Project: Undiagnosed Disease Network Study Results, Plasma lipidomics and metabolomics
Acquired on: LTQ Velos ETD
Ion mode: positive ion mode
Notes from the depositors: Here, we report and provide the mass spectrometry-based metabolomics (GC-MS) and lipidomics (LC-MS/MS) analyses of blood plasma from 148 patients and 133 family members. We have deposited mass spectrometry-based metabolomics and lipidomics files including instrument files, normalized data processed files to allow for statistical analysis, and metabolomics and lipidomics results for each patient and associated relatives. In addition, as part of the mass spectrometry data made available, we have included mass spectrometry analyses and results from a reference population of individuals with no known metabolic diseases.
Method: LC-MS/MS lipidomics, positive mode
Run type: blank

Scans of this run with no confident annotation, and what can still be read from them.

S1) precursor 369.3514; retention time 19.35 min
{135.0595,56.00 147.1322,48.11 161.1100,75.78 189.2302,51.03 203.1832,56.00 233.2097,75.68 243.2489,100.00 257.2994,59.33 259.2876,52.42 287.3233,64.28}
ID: Ion formula C27H45+; adduct and structure open. This scan alone may not settle the call. Much of the strong signal is not assigned to this ion.

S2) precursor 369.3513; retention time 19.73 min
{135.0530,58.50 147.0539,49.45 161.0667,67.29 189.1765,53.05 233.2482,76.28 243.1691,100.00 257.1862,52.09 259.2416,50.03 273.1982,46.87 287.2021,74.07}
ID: Ion formula C27H45+; adduct and structure open. This scan alone may not settle the call. Much of the strong signal is not assigned to this ion.

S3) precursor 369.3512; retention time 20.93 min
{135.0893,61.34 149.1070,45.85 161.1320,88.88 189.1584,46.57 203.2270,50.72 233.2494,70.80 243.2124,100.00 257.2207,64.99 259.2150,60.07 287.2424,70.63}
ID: Ion formula C27H45+; adduct and structure open. This scan alone may not settle the call. Much of the strong signal is not assigned to this ion.

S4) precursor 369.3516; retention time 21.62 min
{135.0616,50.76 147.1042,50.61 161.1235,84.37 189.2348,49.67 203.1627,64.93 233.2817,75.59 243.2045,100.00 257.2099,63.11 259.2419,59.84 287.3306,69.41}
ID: Ion formula C27H45+; adduct and structure open. This scan alone may not settle the call. Much of the strong signal is not assigned to this ion.

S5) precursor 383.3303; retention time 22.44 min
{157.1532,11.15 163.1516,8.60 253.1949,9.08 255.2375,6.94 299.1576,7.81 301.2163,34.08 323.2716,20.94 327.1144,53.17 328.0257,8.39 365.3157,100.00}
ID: Best ion formula, uncertain: C27H43O+.

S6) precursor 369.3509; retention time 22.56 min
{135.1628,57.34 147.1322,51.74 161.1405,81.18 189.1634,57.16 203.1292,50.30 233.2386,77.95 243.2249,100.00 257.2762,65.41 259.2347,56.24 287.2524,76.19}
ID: Ion formula C27H45+; adduct and structure open. This scan alone may not settle the call. Much of the strong signal is not assigned to this ion.

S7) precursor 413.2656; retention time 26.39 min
{171.1139,5.18 301.1793,100.00(C19H25O3+) 302.2192,11.55 313.3135,4.08 325.2742,6.72(C20H37O3+) 328.0184,5.65 353.2584,6.72 355.3158,8.72 395.4102,18.60 396.2757,4.97}
ID: Best ion formula, uncertain: C24H38NaO4+. Likely class: Phenol esters.

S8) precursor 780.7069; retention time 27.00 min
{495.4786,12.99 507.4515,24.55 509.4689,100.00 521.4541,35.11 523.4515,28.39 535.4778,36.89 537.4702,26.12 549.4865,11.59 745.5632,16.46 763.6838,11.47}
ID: Ion formula C48H94NO6+; adduct and structure open.
